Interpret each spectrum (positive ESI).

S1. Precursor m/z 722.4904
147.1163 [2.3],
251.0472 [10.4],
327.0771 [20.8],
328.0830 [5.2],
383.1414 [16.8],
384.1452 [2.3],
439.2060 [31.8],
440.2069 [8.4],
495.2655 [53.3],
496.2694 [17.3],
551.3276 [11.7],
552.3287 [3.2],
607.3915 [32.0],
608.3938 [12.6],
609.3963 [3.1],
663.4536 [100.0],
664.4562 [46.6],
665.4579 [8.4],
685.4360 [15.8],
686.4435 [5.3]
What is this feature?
Tentative composition C44H69NO5P+. Retention 595 s.
Fragment ions: m/z 327.0771 C18H16O4P+; m/z 495.2655 C30H40O4P+; m/z 551.3276 C34H48O4P+; m/z 607.3915 C38H56O4P+; m/z 663.4536 C42H64O4P+

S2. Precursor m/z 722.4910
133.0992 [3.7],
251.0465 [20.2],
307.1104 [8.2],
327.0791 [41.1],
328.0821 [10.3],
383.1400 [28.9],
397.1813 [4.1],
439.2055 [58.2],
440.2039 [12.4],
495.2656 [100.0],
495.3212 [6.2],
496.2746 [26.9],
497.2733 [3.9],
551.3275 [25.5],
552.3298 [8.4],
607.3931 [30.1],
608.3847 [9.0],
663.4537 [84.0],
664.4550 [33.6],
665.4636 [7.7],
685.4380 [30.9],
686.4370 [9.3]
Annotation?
Tentative composition C44H69NO5P+. Retention 596 s.
Fragment ions: m/z 251.0465 C12H12O4P+; m/z 439.2055 C26H32O4P+; m/z 495.2656 C30H40O4P+; m/z 495.3212 C28H48O5P+; m/z 496.2746 C30H41O4P+•; m/z 551.3275 C34H48O4P+; m/z 608.3847 C37H55NO4P+; m/z 663.4537 C42H64O4P+

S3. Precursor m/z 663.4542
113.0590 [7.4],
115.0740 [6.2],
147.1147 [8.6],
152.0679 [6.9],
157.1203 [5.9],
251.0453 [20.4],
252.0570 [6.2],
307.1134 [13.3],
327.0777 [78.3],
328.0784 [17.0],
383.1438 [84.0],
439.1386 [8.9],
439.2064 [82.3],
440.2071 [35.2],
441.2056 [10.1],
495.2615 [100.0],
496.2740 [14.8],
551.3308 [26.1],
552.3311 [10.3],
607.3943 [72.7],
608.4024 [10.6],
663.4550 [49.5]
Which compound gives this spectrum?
Unknown. Retention 596 s.

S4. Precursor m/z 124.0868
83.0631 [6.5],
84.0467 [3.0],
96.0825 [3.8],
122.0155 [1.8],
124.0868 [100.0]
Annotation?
Ion formula C6H10N3+; adduct and structure open. Retention 597 s.

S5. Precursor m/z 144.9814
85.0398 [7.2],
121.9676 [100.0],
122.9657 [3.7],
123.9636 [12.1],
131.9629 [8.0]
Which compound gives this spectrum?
Reads as inorganic or metal-containing ion. Retention 598 s.

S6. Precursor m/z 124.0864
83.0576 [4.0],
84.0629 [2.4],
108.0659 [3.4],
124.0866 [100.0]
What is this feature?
Ion formula C6H10N3+; adduct and structure open. This scan alone may not settle the call. Retention 598 s.

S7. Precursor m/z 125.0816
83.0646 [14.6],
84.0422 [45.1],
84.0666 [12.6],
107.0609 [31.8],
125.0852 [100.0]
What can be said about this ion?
Ion formula C5H9N4+; adduct and structure open. This scan alone may not settle the call. Retention 599 s.

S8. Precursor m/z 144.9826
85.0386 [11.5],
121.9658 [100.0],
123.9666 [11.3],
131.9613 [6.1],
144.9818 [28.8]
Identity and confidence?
Reads as inorganic or metal-containing ion. Retention 600 s.
